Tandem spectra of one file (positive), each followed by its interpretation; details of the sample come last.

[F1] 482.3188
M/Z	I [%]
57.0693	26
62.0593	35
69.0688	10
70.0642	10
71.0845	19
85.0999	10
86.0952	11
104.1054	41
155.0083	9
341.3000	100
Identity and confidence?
Ion formula probably C23H47NO7P+. What was isolated is the M+2 isotope of that ion. RT = 8.0 min

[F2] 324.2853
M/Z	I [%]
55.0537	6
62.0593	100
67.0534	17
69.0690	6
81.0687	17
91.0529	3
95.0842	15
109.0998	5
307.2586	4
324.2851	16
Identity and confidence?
Low-mass fragments fit 69.0690 C5H9+, 67.0534 C5H7+, 62.0593 C2H8NO+, 55.0537 C4H7+. No confident formula. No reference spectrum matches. RT = 7.9 min

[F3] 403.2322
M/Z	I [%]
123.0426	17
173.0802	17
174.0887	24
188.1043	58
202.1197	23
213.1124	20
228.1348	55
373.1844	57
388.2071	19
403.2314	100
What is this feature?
Formula candidates: C20H35O8+ 0.41. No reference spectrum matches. RT = 8.0 min

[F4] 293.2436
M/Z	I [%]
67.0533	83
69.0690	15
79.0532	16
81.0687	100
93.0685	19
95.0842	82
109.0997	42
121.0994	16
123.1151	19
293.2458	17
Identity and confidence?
Low-mass fragments fit 69.0690 C5H9+, 67.0533 C5H7+. No confident formula. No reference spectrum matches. RT = 7.8 min

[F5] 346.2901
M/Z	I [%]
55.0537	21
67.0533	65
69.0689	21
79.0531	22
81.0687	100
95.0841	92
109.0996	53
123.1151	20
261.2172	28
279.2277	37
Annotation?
Low-mass fragments fit 69.0689 C5H9+, 55.0537 C4H7+. No confident formula. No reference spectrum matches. RT = 7.8 min

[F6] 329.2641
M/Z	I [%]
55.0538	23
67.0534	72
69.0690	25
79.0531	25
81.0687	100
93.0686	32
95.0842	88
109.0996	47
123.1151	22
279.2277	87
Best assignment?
Low-mass fragments fit 69.0690 C5H9+, 67.0534 C5H7+, 55.0538 C4H7+. No confident formula. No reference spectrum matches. RT = 7.9 min

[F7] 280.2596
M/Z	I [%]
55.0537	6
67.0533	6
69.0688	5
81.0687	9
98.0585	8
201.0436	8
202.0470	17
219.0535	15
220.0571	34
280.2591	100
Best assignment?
Low-mass fragments fit 69.0688 C5H9+, 55.0537 C4H7+. No confident formula. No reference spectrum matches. RT = 7.9 min

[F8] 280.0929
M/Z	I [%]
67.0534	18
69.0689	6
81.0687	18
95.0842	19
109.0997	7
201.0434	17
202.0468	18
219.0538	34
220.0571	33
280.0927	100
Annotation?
Ion formula probably C8H20NNaO6P+. This spectrum alone may not be enough to confirm it. RT = 7.8 min

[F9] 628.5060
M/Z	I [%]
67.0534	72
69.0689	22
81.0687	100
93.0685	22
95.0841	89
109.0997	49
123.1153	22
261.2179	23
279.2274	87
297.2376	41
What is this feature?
Low-mass fragments fit 69.0689 C5H9+, 67.0534 C5H7+. No confident formula. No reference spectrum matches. RT = 8.0 min

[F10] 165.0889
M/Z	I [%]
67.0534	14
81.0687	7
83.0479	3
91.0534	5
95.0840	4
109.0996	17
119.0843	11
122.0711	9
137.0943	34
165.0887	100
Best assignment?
Precursor loses CO to 137.0943, CH2O2 to 119.0843. Low-mass fragments fit 91.0534 C7H7+, 67.0534 C5H7+. No confident formula. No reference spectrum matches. RT = 8.0 min

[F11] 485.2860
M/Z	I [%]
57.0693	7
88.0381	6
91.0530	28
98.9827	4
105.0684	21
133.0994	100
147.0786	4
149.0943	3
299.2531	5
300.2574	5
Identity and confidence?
Ion formula probably C22H46O9P+. This scan alone may not settle the call. RT = 8.0 min

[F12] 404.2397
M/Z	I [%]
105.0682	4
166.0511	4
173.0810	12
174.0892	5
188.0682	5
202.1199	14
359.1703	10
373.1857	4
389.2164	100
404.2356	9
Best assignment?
Formula candidates: C18H34N3O7+ 0.09. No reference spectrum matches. RT = 7.9 min

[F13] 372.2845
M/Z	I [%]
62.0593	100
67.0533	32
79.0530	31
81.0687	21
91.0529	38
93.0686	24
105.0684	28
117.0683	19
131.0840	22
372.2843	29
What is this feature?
Low-mass fragments fit 62.0593 C2H8NO+. No confident formula. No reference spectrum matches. RT = 7.9 min

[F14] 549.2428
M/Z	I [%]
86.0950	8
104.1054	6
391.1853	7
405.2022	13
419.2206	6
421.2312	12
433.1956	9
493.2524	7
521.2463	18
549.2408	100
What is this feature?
Precursor loses CO to 521.2463. No confident formula. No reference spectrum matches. RT = 8.0 min

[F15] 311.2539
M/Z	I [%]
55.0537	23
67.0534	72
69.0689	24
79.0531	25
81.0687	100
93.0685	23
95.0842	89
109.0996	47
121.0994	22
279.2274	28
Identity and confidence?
Precursor loses CH4O to 279.2274. Low-mass fragments fit 69.0689 C5H9+, 67.0534 C5H7+, 55.0537 C4H7+. No confident formula. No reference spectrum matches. RT = 7.8 min

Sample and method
Organism or sample type: Mus musculus
Acquired on: Q Exactive
Run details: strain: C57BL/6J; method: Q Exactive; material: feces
Project: Hyperglycemic Gut Antibiotic Resilience
Keywords: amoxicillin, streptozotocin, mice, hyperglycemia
